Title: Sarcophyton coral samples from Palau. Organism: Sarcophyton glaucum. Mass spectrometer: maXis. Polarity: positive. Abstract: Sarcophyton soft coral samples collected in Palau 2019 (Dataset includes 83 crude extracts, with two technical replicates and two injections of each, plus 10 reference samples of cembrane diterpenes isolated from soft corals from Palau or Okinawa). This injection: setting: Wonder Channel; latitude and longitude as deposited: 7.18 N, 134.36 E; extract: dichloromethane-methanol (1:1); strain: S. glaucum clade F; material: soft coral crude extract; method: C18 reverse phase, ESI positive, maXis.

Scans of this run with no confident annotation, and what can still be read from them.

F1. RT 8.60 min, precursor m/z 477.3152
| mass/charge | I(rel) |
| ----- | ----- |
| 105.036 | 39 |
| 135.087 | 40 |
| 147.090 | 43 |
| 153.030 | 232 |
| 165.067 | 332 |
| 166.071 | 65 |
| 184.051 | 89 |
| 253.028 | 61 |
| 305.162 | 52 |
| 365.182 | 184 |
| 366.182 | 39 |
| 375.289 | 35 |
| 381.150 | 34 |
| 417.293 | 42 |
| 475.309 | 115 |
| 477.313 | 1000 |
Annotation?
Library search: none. No formula scored well. Precursor loses C2H4O2 to 417.293. Fragments with one fitting formula: 153.030 C6H5N2O3+.

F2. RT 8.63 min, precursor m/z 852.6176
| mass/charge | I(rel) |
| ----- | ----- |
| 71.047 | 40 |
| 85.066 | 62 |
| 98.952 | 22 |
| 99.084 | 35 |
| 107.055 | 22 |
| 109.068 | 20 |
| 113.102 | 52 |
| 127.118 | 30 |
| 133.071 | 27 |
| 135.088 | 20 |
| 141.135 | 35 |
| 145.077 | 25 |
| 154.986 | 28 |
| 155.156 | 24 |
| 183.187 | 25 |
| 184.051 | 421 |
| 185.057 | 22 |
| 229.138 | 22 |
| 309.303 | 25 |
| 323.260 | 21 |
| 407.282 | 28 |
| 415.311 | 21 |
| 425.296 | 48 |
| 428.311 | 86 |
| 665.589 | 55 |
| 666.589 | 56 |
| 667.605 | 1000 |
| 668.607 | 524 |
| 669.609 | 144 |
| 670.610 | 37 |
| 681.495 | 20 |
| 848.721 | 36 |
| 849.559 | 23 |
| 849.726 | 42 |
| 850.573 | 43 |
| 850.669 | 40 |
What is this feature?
Best ion formula, uncertain: C48H87NO9P+.

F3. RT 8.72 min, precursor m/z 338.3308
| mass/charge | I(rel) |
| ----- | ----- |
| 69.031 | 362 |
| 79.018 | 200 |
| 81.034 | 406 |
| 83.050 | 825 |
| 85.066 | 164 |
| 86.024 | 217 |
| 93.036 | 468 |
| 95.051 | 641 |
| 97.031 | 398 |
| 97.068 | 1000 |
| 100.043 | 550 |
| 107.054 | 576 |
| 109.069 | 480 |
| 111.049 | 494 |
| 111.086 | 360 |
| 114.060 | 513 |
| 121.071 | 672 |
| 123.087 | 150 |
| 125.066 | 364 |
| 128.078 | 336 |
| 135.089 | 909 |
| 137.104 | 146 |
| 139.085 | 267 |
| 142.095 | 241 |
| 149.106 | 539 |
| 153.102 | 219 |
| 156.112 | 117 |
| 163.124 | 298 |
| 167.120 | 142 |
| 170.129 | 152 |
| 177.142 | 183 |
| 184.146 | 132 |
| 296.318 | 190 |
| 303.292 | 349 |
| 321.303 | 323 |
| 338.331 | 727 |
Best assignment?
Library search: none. No formula scored well. Precursor loses NH3 to 321.303, H2O + NH3 to 303.292. Fragments with one fitting formula: 86.024 C3H4NO2+, 81.034 C5H5O+, 79.018 C5H3O+.
